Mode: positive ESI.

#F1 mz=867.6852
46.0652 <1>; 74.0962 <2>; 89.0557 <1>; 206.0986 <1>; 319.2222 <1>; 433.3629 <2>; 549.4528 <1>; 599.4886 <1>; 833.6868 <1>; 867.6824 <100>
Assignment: The ion is C53H96KO6+. Another ion of the same compound would help confirm this.

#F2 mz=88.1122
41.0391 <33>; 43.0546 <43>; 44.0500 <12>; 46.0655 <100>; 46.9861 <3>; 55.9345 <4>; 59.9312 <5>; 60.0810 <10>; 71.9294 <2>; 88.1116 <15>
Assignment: Precursor loses C2H4 to 60.0810, C3H6 to 46.0655, C2H7N to 43.0546. Ion C5H14N+, likely [M+H]+ of C5H13N; structure open.
Candidates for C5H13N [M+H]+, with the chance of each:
N-ethylpropan-1-amine, CCCNCC: 0.16
N,N-dimethylpropan-1-amine, CCCN(C)C: 0.08
N-ethylpropan-2-amine, CCNC(C)C: 0.04
methanidyl-methyl-propan-2-ylazanium, [CH2-][NH+](C)C(C)C: 0.03
none of these: 0.69

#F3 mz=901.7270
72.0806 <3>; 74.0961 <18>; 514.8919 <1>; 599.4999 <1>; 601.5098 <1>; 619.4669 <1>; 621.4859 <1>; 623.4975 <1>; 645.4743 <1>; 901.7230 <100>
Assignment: By mass alone: 74.0961 C4H12N+, 72.0806 C4H10N+. No confident formula. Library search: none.

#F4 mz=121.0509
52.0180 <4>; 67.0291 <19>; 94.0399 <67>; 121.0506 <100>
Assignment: Precursor loses HCN to 94.0399. [M+H]+ of C5H4N4, probably Purine, c1ncc2nc[nH]c2n1.
Candidates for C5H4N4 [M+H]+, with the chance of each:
Purine, c1ncc2nc[nH]c2n1: 0.86
none of these: 0.14

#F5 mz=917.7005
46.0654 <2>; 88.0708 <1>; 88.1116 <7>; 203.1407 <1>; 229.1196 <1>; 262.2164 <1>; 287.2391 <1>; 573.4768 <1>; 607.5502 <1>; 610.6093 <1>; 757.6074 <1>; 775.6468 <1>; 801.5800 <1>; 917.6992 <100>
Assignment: The ion is C57H98KO6+. Another ion of the same compound would help confirm this.

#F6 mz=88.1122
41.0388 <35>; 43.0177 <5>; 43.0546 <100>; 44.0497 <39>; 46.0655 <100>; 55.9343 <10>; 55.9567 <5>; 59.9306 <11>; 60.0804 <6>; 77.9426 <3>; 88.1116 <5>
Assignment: Precursor loses C3H6 to 46.0655, C2H7N to 43.0546. Ion C5H14N+, likely [M+H]+ of C5H13N; structure open. Class: Organonitrogen compounds.
Candidates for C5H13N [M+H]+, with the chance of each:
N-ethylpropan-1-amine, CCCNCC: 0.16
N,N-dimethylpropan-1-amine, CCCN(C)C: 0.08
N-ethylpropan-2-amine, CCNC(C)C: 0.04
methanidyl-methyl-propan-2-ylazanium, [CH2-][NH+](C)C(C)C: 0.03
none of these: 0.69

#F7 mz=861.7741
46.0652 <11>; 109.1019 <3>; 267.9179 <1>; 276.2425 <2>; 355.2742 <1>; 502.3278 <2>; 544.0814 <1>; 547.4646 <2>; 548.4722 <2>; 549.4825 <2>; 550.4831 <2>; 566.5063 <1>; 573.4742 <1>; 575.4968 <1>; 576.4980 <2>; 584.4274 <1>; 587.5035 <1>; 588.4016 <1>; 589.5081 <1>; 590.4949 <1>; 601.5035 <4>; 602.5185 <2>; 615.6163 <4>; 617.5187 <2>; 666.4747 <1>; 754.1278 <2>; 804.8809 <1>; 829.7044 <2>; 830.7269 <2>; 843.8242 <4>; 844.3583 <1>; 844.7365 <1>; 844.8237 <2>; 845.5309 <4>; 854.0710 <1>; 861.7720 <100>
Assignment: Precursor loses CH5N to 830.7269. Tentative composition C54H102NO6+. The selected precursor is its M+1 isotope peak.

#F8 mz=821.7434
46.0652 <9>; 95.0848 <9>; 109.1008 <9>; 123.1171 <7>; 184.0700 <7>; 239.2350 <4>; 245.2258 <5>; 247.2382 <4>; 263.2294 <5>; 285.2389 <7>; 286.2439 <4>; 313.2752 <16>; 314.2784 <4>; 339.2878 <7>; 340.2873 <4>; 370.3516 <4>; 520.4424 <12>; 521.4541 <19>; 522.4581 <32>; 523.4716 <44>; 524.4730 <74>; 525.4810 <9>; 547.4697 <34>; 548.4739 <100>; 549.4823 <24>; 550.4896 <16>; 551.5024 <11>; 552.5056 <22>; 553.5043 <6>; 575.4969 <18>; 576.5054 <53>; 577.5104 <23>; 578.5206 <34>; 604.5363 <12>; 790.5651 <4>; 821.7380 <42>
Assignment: By mass alone: 109.1008 C8H13+, 95.0848 C7H11+, 46.0652 C2H8N+. No confident formula. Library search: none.

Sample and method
Source: Homo sapiens
MS platform: 6545 Q-TOF LC/MS
Sample: dose: 40 uL injection
Title: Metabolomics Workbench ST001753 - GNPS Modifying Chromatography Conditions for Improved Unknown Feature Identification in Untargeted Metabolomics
